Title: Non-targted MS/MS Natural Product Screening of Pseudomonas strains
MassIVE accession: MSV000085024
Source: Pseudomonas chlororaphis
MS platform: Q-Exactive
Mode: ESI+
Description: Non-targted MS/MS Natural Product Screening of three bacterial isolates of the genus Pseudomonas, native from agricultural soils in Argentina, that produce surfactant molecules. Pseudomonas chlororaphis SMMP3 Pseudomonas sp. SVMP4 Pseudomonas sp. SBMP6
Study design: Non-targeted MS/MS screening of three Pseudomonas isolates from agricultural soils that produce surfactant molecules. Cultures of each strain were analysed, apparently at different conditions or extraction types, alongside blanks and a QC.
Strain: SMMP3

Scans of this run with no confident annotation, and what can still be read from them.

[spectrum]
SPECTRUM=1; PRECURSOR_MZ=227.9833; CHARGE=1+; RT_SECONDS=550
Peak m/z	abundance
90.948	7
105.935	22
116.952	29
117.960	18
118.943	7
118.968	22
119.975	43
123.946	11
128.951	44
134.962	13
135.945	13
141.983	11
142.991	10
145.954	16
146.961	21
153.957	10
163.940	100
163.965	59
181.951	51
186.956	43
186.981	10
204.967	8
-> Reads as inorganic or metal-containing ion. Confidence 0.80.

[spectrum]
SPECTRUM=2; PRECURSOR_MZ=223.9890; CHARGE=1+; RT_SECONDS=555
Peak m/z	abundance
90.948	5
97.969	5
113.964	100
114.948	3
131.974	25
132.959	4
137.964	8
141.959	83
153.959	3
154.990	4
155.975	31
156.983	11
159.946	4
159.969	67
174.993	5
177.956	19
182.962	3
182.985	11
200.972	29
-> Reads as inorganic or metal-containing ion. Confidence 0.80.

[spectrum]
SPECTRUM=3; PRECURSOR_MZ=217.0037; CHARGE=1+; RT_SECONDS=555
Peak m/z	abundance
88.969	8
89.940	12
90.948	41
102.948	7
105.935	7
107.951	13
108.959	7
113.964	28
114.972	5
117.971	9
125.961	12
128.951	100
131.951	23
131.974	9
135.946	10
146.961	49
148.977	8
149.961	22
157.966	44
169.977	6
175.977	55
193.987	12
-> Reads as inorganic or metal-containing ion. Confidence 0.80.

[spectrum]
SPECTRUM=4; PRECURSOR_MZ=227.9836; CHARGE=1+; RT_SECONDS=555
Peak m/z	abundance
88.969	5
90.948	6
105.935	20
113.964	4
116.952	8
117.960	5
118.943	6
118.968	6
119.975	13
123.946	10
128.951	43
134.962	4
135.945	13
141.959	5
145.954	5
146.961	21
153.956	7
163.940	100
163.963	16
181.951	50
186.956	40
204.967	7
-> Reads as inorganic or metal-containing ion. Confidence 0.80.

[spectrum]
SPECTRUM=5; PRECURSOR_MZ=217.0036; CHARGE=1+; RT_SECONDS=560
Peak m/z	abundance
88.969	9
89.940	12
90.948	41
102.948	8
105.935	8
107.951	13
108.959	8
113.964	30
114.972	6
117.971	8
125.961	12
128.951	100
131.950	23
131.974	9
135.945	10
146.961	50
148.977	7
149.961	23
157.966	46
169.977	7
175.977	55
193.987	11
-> Reads as inorganic or metal-containing ion. Confidence 0.80.

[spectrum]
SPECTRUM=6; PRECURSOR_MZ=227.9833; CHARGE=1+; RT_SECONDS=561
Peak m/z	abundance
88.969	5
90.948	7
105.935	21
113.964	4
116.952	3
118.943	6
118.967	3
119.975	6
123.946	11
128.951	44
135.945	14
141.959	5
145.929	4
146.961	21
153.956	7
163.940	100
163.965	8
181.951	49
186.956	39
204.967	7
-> Reads as inorganic or metal-containing ion. Confidence 0.80.

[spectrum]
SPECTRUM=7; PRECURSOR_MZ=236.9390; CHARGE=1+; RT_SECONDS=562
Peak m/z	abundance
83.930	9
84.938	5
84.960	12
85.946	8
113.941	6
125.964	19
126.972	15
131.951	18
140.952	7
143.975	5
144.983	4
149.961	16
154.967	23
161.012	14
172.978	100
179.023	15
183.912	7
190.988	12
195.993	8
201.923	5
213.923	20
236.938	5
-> Reads as inorganic or metal-containing ion. Confidence 0.80.

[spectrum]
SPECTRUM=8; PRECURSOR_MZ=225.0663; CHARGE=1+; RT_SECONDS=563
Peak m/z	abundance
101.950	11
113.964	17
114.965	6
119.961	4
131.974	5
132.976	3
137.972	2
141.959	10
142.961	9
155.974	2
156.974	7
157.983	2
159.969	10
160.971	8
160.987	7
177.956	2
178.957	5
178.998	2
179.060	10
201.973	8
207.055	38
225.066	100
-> [M+H]+ of C13H8N2O2; best candidate, uncertain: phenazine-1-carboxylic acid, O=C(O)c1cccc2nc3ccccc3nc12.

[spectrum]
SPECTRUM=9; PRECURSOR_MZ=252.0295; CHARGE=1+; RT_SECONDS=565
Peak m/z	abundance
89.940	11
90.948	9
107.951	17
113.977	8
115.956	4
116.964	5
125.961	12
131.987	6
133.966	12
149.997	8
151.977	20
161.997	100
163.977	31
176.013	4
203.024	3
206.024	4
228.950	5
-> Reads as inorganic or metal-containing ion. Confidence 0.80.

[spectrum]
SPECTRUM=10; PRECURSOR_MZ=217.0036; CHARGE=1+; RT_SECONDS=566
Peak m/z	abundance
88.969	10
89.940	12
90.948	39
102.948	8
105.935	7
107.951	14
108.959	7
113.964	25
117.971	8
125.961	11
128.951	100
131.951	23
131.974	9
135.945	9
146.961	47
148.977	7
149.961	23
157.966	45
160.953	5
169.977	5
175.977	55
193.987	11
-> Reads as inorganic or metal-containing ion. Confidence 0.80.

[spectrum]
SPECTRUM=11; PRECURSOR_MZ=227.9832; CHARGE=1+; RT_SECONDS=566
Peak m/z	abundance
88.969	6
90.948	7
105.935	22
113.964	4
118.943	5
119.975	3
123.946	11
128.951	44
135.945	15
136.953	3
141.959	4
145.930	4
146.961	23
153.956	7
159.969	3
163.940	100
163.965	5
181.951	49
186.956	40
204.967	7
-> Reads as inorganic or metal-containing ion. Confidence 0.80.

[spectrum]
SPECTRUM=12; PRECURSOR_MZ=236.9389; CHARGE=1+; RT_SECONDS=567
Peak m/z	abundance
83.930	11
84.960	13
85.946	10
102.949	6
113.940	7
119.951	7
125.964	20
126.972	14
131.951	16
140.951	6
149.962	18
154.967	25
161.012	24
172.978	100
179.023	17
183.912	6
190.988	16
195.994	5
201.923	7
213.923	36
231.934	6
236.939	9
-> Reads as inorganic or metal-containing ion. Confidence 0.80.

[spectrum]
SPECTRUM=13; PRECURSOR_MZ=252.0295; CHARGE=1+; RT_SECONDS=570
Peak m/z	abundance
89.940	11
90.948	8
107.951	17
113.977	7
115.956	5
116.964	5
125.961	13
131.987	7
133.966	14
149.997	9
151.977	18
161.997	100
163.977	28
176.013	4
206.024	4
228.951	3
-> Reads as inorganic or metal-containing ion. Confidence 0.80.

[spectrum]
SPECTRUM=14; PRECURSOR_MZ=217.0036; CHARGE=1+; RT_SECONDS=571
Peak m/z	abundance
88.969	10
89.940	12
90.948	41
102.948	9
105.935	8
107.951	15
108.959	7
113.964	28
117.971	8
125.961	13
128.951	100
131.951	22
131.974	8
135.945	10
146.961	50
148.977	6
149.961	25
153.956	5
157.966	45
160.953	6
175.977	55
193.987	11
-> Reads as inorganic or metal-containing ion. Confidence 0.80.

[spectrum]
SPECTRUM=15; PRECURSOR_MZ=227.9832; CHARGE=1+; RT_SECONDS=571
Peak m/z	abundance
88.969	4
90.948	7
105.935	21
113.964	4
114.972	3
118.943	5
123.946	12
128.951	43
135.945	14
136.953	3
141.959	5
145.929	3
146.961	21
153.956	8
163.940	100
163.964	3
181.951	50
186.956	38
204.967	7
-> Reads as inorganic or metal-containing ion. Confidence 0.80.
